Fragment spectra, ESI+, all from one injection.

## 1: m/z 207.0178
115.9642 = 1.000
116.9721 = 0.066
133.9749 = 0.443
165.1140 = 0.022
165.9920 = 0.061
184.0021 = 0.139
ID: Likely inorganic or metal-containing ion. Estimated probability 0.80. Retention time: 8.0 min.

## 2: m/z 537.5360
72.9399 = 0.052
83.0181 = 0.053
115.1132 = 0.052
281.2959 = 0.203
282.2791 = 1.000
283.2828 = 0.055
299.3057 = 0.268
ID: Tentatively N-[2-(hexadecanoylamino)ethyl]hexadecanamide, CCCCCCCCCCCCCCCC(=O)NCCNC(=O)CCCCCCCCCCCCCCC or a related isomer (C34H68N2O2, [M+H]+). Class: Fatty Acyls. Estimated probability 0.51. Retention time: 8.3 min.
Peak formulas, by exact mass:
- 299.3057 C18H39N2O+
- 282.2791 C18H36NO+
- 281.2959 C18H37N2+
Chance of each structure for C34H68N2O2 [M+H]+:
- N-[2-(hexadecanoylamino)ethyl]hexadecanamide, CCCCCCCCCCCCCCCC(=O)NCCNC(=O)CCCCCCCCCCCCCCC: 0.39
- not listed: 0.61

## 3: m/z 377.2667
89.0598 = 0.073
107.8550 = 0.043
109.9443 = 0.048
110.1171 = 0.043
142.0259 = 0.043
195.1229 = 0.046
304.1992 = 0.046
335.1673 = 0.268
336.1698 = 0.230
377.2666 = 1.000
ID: Composition C21H38NaO4+; not identified further. This ion alone may not settle the call. Retention time: 7.8 min.

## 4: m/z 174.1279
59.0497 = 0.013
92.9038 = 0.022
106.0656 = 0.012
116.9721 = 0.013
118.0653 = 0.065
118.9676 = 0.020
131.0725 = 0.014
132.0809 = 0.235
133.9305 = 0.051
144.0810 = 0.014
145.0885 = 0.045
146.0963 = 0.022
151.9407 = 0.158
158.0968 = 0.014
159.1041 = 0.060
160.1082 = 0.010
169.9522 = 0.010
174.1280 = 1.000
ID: [M+H]+ of C12H15N, probably 2,2,4-Trimethyl-1,2-dihydroquinoline, CC1=CC(C)(C)Nc2ccccc21. Estimated probability 0.80. Retention time: 8.0 min.
Peak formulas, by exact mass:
- 174.1280 C12H16N+ precursor
- 159.1041 C11H13N+•
- 158.0968 C11H12N+ (loss of CH4)
- 146.0963 C10H12N+ (loss of C2H4)
- 145.0885 C10H11N+•
- 144.0810 C10H10N+ (loss of C2H6)
- 132.0809 C9H10N+ (loss of C3H6)
- 118.0653 C8H8N+ (loss of C4H8)
- 106.0656 C7H8N+ (loss of C5H8)
Chance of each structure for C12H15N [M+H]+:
- 2,2,4-Trimethyl-1,2-dihydroquinoline, CC1=CC(C)(C)Nc2ccccc21: 0.80
- not listed: 0.20

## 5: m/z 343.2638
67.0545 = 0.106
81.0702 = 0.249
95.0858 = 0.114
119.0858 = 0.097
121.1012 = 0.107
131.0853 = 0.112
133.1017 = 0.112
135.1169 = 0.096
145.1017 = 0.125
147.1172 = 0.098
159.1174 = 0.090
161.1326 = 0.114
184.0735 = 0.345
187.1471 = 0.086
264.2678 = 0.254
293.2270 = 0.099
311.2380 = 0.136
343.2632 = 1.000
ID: Neutral losses: CH4O to 311.2380. By mass alone: 161.1326 C12H17+, 159.1174 C12H15+, 147.1172 C11H15+, 145.1017 C11H13+, 135.1169 C10H15+, 133.1017 C10H13+, 131.0853 C10H11+, 121.1012 C9H13+, 119.0858 C9H11+, 95.0858 C7H11+, 81.0702 C6H9+, 67.0545 C5H7+. Retention time: 8.4 min.

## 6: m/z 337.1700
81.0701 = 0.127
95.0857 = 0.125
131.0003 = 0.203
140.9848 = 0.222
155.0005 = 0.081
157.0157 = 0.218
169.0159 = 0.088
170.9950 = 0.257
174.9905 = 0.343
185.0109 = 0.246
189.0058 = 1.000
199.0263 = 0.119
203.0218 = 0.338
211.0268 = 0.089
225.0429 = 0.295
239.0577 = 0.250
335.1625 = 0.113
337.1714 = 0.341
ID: By mass alone: 95.0857 C7H11+, 81.0701 C6H9+. Retention time: 8.2 min.

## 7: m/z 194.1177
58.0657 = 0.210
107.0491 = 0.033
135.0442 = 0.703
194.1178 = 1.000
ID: Tentatively (4-carboxyphenyl)methyl-trimethylazanium, C[N+](C)(C)Cc1ccc(C(=O)O)cc1 (C11H16NO2, [M]+). Estimated probability 0.58. Retention time: 7.8 min.
Peak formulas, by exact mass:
- 194.1178 C11H16NO2+ precursor
- 135.0442 C8H7O2+ (loss of C3H9N)
- 107.0491 C7H7O+ (loss of C4H9NO)
- 58.0657 C3H8N+
Chance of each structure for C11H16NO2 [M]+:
- (4-carboxyphenyl)methyl-trimethylazanium, C[N+](C)(C)Cc1ccc(C(=O)O)cc1: 0.58
- (3-carboxyphenyl)methyl-trimethylazanium, C[N+](C)(C)Cc1cccc(C(=O)O)c1: 0.06
- not listed: 0.36

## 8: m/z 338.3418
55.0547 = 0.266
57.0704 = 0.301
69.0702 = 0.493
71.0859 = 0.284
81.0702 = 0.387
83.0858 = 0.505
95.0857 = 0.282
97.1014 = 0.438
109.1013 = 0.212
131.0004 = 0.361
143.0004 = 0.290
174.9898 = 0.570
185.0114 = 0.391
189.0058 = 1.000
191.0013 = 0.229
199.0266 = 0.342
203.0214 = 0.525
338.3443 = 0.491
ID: Composition C22H44NO+; not identified further. Retention time: 8.1 min.

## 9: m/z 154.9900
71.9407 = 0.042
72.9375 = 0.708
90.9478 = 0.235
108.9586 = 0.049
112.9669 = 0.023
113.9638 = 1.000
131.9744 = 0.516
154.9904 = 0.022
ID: Likely inorganic or metal-containing ion. Estimated probability 0.80. Retention time: 8.1 min.

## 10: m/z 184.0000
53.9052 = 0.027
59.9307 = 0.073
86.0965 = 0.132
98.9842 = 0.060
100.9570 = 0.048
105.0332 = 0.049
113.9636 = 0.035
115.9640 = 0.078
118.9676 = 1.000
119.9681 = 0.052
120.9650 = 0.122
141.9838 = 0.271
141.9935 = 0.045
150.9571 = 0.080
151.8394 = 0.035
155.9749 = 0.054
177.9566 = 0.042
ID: Likely inorganic or metal-containing ion. Estimated probability 0.80. Retention time: 7.9 min.

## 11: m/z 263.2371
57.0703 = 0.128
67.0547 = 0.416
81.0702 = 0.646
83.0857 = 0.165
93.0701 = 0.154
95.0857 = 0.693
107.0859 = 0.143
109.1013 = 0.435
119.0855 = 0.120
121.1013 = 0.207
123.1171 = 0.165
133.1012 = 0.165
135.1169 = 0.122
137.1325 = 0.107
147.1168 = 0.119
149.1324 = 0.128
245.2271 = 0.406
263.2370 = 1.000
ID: Composition C18H31O+; not identified further. Estimated probability 1.00. Retention time: 7.8 min.
Peak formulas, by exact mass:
- 263.2370 C18H31O+ precursor
- 245.2271 C18H29+ (loss of H2O)
- 149.1324 C11H17+
- 147.1168 C11H15+
- 137.1325 C10H17+
- 135.1169 C10H15+
- 133.1012 C10H13+
- 123.1171 C9H15+
- 121.1013 C9H13+
- 119.0855 C9H11+
- 109.1013 C8H13+
- 107.0859 C8H11+
- 95.0857 C7H11+
- 93.0701 C7H9+
- 83.0857 C6H11+
- 81.0702 C6H9+
- 67.0547 C5H7+
- 57.0703 C4H9+

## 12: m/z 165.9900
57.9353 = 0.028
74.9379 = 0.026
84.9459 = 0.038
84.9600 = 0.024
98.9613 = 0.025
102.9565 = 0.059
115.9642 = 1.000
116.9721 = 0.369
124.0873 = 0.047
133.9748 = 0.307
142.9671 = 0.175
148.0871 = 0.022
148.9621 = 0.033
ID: Likely inorganic or metal-containing ion. Estimated probability 0.80. Retention time: 8.3 min.

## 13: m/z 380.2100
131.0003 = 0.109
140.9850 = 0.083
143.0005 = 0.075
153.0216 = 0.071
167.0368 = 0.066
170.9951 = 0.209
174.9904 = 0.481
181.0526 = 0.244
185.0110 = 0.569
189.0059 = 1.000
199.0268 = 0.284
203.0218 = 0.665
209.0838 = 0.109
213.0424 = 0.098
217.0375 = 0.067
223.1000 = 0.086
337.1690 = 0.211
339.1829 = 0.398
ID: Likely metal adduct ion. Estimated probability 0.87. Retention time: 8.1 min.

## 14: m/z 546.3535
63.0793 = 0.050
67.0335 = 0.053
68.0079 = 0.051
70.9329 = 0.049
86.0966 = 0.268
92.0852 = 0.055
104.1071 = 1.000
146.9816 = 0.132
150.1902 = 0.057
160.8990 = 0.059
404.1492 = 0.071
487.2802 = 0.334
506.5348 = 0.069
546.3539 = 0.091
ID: A weak lead: LPC 18:0, C26H54NO7P, [M+Na]+. Estimated probability 0.60. Retention time: 8.1 min.
Peak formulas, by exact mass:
- 546.3539 C26H54NNaO7P+ precursor
- 487.2802 C23H45NaO7P+ (loss of C3H9N)
- 146.9816 C2H5NaO4P+
- 104.1071 C5H14NO+
- 86.0966 C5H12N+

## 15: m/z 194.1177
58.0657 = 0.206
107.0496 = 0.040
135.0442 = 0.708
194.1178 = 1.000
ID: Tentatively (4-carboxyphenyl)methyl-trimethylazanium, C[N+](C)(C)Cc1ccc(C(=O)O)cc1 (C11H16NO2, [M]+). Estimated probability 0.58. Retention time: 8.3 min.
Peak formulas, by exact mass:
- 194.1178 C11H16NO2+ precursor
- 135.0442 C8H7O2+ (loss of C3H9N)
- 107.0496 C7H7O+ (loss of C4H9NO)
- 58.0657 C3H8N+
Chance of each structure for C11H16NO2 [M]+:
- (4-carboxyphenyl)methyl-trimethylazanium, C[N+](C)(C)Cc1ccc(C(=O)O)cc1: 0.58
- (3-carboxyphenyl)methyl-trimethylazanium, C[N+](C)(C)Cc1cccc(C(=O)O)c1: 0.06
- not listed: 0.36

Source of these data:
Organism: Mus musculus
Acquired on: Q Exactive
This injection: material: colon; method: reverse phase C18, positive ESI, Q Exactive; extract: methanol-water (1:1)
Data set: ABX 3D Mouse Plates 1-16
